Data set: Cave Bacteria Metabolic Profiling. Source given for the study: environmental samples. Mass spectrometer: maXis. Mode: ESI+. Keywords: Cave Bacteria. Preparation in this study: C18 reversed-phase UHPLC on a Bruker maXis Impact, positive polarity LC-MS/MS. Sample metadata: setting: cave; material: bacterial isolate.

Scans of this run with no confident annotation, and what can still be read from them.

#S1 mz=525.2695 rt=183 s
86.0973	5	C5H12N+
110.0726	11
116.0716	8	C5H10NO2+
126.0563	8	C6H8NO2+
130.0511	6	C5H8NO3+
147.0775	27	C5H11N2O3+
169.1349	10	C9H17N2O+
182.0456	6
183.1510	34	C10H19N2O+
184.1533	5
195.1140	6	C10H15N2O2+
197.1304	22
199.1100	8
201.1250	4	C9H17N2O3+
211.1457	34	C11H19N2O2+
212.1492	4
213.1243	10	C10H17N2O3+
215.1403	6	C10H19N2O3+
217.1201	100
218.1218	9
226.1198	4	C10H16N3O3+
227.1062	11
244.1311	70
245.1318	5
263.1404	5
268.1680	4
294.1832	5
296.1616	3
310.2132	7
312.1930	22
314.1732	91
315.1760	15
393.2502	3
411.2617	12	C20H35N4O5+
412.2631	4
427.2578	6	C20H35N4O6+ (loss of C3H2N2O2)
Call: C23H37N6O8+; most likely C23H36N6O8 as [M+H]+. No structure assigned. This scan alone may not settle the call. Confidence 0.73.

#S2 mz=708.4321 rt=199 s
116.0716	14	C5H10NO2+
169.1346	14	C9H17N2O+
171.1136	13	C8H15N2O2+
183.1504	24	C10H19N2O+
187.0722	9
197.1298	25	C10H17N2O2+
199.1093	19	C9H15N2O3+
211.1458	38	C11H19N2O2+
213.1250	100
214.1265	10
217.1199	40
229.1556	10	C11H21N2O3+
244.1305	9
268.1679	9
280.1678	9
294.1818	15	C15H24N3O3+
296.1974	23	C15H26N3O3+
298.1776	54
299.1801	9
312.1931	67
331.1619	17
369.2514	17
383.1937	10
397.2461	88
398.2479	22
409.2447	11
427.2555	59
428.2151	62
429.2191	15
468.3191	13
478.3047	12
496.3136	75
497.3178	29
498.3179	9
597.3265	24
708.4299	16	C34H58N7O9+ precursor
Call: [M+H]+ of C34H57N7O9; probably CC(C)C(NC(=O)C(NC(=O)C1CCCN1C(=O)C(N)C(C)O)C(C)C)C(=O)NC(C(=O)N1CCCC1C(=O)N1CCCC1C(=O)O)C(C)C or a near isomer. Class: Polypeptides. Confidence 0.70.
Chance of each structure for C34H57N7O9 [M+H]+: CC(C)C(NC(=O)C(NC(=O)C1CCCN1C(=O)C(N)C(C)O)C(C)C)C(=O)NC(C(=O)N1CCCC1C(=O)N1CCCC1C(=O)O)C(C)C, p=0.70; none of these, p=0.30

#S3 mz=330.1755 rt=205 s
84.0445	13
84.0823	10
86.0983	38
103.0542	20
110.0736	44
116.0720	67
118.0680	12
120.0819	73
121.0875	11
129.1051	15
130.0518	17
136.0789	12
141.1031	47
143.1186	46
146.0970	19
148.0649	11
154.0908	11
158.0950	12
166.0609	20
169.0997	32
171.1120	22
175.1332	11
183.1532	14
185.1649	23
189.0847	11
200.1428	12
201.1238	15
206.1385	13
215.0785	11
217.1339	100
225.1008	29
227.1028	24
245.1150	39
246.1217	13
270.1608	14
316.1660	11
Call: Low-mass fragments fit 116.0720 C5H10NO2+, 86.0983 C5H12N+, 84.0823 C5H10N+. Often a marker: 86.0983 (leucine or isoleucine immonium); isomers are possible.

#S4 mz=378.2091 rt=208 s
84.0480	15
86.0992	62
110.0736	16
115.0517	21
115.0898	16
116.0738	27
120.0840	28
125.0746	14
131.0863	12	C10H11+
136.0779	12
141.0675	11
157.0657	71	C11H9O+
158.0660	11
167.0857	100	C13H11+
168.0867	13
175.0747	20	C11H11O2+
183.1530	28
184.1126	34	C13H14N+
185.1116	11
195.0804	22	C14H11O+
197.0995	14
201.1296	31	C14H17O+
202.1307	11
203.0711	33	C12H11O3+
212.1073	63
213.1082	11
215.1420	12	C15H19O+
219.1267	14
229.1585	87	C16H21O+
230.1660	18
239.1445	21
263.1462	33	C12H23O6+
264.1432	16	C11H22NO6+
267.1362	13
309.1509	38
316.1551	25
Call: Best ion formula, uncertain: C17H32NO8+. This spectrum alone may not be enough to confirm it. Confidence 0.59.

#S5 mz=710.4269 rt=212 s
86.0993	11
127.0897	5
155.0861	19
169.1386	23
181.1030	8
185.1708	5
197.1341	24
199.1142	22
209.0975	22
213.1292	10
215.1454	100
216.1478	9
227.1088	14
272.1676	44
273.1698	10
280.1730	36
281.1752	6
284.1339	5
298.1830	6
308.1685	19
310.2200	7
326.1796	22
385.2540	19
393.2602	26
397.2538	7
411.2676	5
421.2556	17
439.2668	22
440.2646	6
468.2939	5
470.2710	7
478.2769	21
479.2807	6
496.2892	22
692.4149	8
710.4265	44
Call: Candidate ion formulas, none certain: C41H60NO9+ 0.41.

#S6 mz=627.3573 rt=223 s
120.0827	4	C8H10N+
127.0887	9
155.0841	32	C12H11+
169.1366	6
183.1514	6	C10H19N2O+
197.1305	3
215.1422	22	C15H19O+
216.1448	6
217.1367	27
218.1395	5
229.1575	91
230.1597	14
240.1738	3
245.1314	20
246.1351	4
252.1366	5
263.1419	3
268.1687	3
270.1478	7
286.1796	38
287.1834	5
302.1539	5	C21H20NO+
326.2108	3
337.2268	7
360.1944	3
365.2220	5
383.2335	100
384.2354	21
385.2395	4
399.2065	9	C21H27N4O4+
530.3014	9	C27H40N5O6+ (loss of C5H7NO)
531.3053	3
627.3578	15	C32H47N6O7+ precursor
Call: Best ion formula, uncertain: C32H47N6O7+. This scan alone may not settle the call. Confidence 0.68.
Chance of each structure for C32H46N6O7 [M+H]+: Isoleucine, L-prolyl-phenylalanyl-prolylglycyl-prolyl-, CCC(C)C(NC(=O)C1CCCN1C(=O)CNC(=O)C1CCCN1C(=O)C(Cc1ccccc1)NC(=O)C1CCCN1)C(=O)O, p=0.12; CC(C)CC(NC(=O)C1CCCN1C(=O)CNC(=O)C1CCCN1C(=O)C(N)Cc1ccccc1)C(=O)N1CCCC1C(=O)O (in silico), p=0.03; none of these, p=0.85

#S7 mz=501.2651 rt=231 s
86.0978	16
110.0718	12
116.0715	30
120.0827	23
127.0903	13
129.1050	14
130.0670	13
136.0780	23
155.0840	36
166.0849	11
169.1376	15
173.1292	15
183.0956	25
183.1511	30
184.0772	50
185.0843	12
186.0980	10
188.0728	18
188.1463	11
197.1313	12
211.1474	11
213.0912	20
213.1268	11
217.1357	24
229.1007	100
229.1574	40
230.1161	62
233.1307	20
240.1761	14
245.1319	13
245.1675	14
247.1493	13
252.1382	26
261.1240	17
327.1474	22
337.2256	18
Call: Low-mass fragments fit 116.0715 C5H10NO2+, 86.0978 C5H12N+. Often a marker: 86.0978 (leucine or isoleucine immonium); isomers are possible.

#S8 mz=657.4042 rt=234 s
169.1357	4
171.1516	9
195.1147	5
197.1308	7
199.1472	17	C15H19+
263.1418	45
264.1453	6
360.1958	100
361.1981	20
459.2646	6	C24H35N4O5+
Call: [M+H]+ of C34H52N6O7; probably CC(C)C(N)C(=O)NC(C(=O)NC(C(=O)N1CCCC1C(=O)N1CCCC1C(=O)NC(Cc1ccccc1)C(=O)O)C(C)C)C(C)C or a near isomer. Class: Polypeptides. Confidence 0.72.
Chance of each structure for C34H52N6O7 [M+H]+: CC(C)C(N)C(=O)NC(C(=O)NC(C(=O)N1CCCC1C(=O)N1CCCC1C(=O)NC(Cc1ccccc1)C(=O)O)C(C)C)C(C)C, p=0.72; none of these, p=0.28

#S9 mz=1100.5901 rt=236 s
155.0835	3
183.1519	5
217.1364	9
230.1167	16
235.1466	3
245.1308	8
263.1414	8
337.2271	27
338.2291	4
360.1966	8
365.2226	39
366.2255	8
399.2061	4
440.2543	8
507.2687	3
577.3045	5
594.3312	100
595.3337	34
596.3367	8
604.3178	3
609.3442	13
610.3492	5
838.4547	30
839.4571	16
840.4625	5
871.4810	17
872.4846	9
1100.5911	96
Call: The ion is C55H78N11O13+. Class: Carboxylic acids and derivatives. Confidence 0.98.

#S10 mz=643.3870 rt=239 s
86.0968	4
116.0726	5	C5H10NO2+
120.0822	4	C8H10N+
169.0984	5	C8H13N2O2+
169.1362	5
171.1155	5	C13H15+
183.1519	5
215.1406	4	C10H19N2O3+
217.1370	32
218.1383	4
229.1579	100	C16H21O+
230.1610	17
231.1157	3
244.1346	5	C15H18NO2+
245.1312	16
245.1658	3
268.1685	13
269.1721	3
316.1697	4	C22H22NO+
326.2097	11
356.1665	4
376.2274	5
387.2411	8
415.2389	4
473.2792	16
474.2846	7
643.3860	4	C33H51N6O7+ precursor
Call: Best ion formula, uncertain: C33H51N6O7+. This scan alone may not settle the call. Confidence 0.60.

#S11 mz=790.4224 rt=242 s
116.0710	5	C5H10NO2+
120.0835	9
127.0872	7	C6H11N2O+
136.0786	11
155.0841	18	C12H11+
183.1510	7	C10H19N2O+
211.1486	5	C16H19+
213.1243	7	C10H17N2O3+
217.1358	8	C13H17N2O+
227.1090	6
229.1578	78	C16H21O+
230.1154	5
230.1612	9
231.1630	5
233.1320	26	C18H17+
245.1325	10	C19H17+
252.1364	6
261.1265	28
262.1300	5
286.1793	31
318.1501	5
326.2107	6
337.2269	5
360.1943	5
383.2340	100
384.2355	19
385.2402	5
390.1877	5
408.1947	9
505.2518	9
530.3040	19
531.3110	6
562.2681	6
563.2811	5
627.3590	6
790.4220	78	C41H56N7O9+ precursor
Call: [M+H]+ of C41H55N7O9; a weak lead is CCC(C)C(NC(=O)C1CCCN1C(=O)CNC(=O)C1CCCN1C(=O)C(Cc1ccccc1)NC(=O)C1CCCN1C(=O)C(N)Cc1ccc(O)cc1)C(=O)O or something close to it. This scan alone may not settle the call. Confidence 0.53.
Chance of each structure for C41H55N7O9 [M+H]+: CCC(C)C(NC(=O)C1CCCN1C(=O)CNC(=O)C1CCCN1C(=O)C(Cc1ccccc1)NC(=O)C1CCCN1C(=O)C(N)Cc1ccc(O)cc1)C(=O)O, p=0.53; none of these, p=0.47

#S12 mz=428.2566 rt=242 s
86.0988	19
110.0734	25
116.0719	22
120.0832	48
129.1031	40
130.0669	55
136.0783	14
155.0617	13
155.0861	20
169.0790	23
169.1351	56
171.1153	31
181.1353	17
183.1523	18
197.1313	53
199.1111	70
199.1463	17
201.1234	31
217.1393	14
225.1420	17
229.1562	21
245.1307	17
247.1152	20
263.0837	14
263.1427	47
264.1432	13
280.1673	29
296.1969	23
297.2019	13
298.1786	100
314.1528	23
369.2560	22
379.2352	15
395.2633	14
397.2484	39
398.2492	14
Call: Low-mass fragments fit 116.0719 C5H10NO2+. Candidate ion formulas, none certain: C21H38N3O4S+ 0.13.

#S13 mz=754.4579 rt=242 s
116.0730	5
120.0838	3
147.0805	3
155.0835	4
169.1362	10
183.1516	7
195.1160	3
197.1309	29
198.1332	6
201.1246	3
211.1471	4
215.1383	4
217.1353	9	C13H17N2O+
229.1577	10	C16H21O+
230.1180	5	C14H16NO2+
244.1337	4
245.1304	7
247.1144	7
261.1292	4
263.1434	32
264.1457	4
296.2007	34	C20H26NO+
297.2020	3
326.2113	6
360.1958	100
361.2007	19
367.2746	5
376.1921	5
395.2703	15
396.2718	4
440.2557	3
457.2693	8
459.2647	3
492.3213	5
751.3731	4
754.4609	12
Call: Best ion formula, uncertain: C39H60N7O8+. Confidence 0.69.
Chance of each structure for C39H59N7O8 [M+H]+: CC(C)C(NC(=O)C1CCCN1)C(=O)NC(C(=O)NC(C(=O)N1CCCC1C(=O)N1CCCC1C(=O)NC(Cc1ccccc1)C(=O)O)C(C)C)C(C)C (in silico), p=0.07; CC(C)C(N)C(=O)N1CCCC1C(=O)NC(C(=O)NC(C(=O)N1CCCC1C(=O)N1CCCC1C(=O)NC(Cc1ccccc1)C(=O)O)C(C)C)C(C)C (in silico), p=0.03; none of these, p=0.90

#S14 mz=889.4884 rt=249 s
155.0829	4
217.1352	11	C13H17N2O+
229.1571	33
230.1600	4
235.1457	4
245.1302	13
263.1408	9
286.1783	12
360.1944	7
383.2318	100
384.2344	19
399.2058	6
530.2993	4
627.3536	29
628.3555	10
889.4868	19	C46H65N8O10+ precursor
Call: [M+H]+ of C46H64N8O10; a weak lead is CCC(C)C(NC(=O)C1CCCN1C(=O)CNC(=O)C1CCCN1C(=O)C(Cc1ccccc1)NC(=O)C1CCCN1C(=O)C(Cc1ccc(O)cc1)NC(=O)C(N)C(C)C)C(=O)O or something close to it. Class: Carboxylic acids and derivatives. Confidence 0.51.
Chance of each structure for C46H64N8O10 [M+H]+: CCC(C)C(NC(=O)C1CCCN1C(=O)CNC(=O)C1CCCN1C(=O)C(Cc1ccccc1)NC(=O)C1CCCN1C(=O)C(Cc1ccc(O)cc1)NC(=O)C(N)C(C)C)C(=O)O, p=0.38; none of these, p=0.62

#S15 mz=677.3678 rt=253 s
86.0971	7	C5H12N+
116.0716	7	C5H10NO2+
120.0803	9	C8H10N+
126.0555	5	C6H8NO2+
141.1020	5	C7H13N2O+
169.1332	7	C9H17N2O+
171.1130	9	C8H15N2O2+
183.1499	9	C10H19N2O+
184.1518	5
197.1299	8	C10H17N2O2+
213.1236	5	C10H17N2O3+
215.1377	9
217.1341	43	C13H17N2O+
218.1375	7
229.1556	15	C11H21N2O3+
230.1166	6	C14H16NO2+
235.1201	5
245.1281	23	C14H17N2O2+
246.1300	13	C18H16N+
263.1395	100	C14H19N2O3+
264.1415	20
268.1638	9
279.1280	5	C9H19N4O6+
323.1752	5
326.2076	6	C16H28N3O4+
360.1952	21
374.2047	6
387.2433	6
399.2009	5
410.2061	6
411.2206	5
474.2780	7
475.2845	8
476.2863	10
507.2604	9
557.2584	5
Call: C36H49N6O7+; most likely C36H48N6O7 as [M+H]+. No structure assigned. Class: Polypeptides. This scan alone may not settle the call. Confidence 0.86.
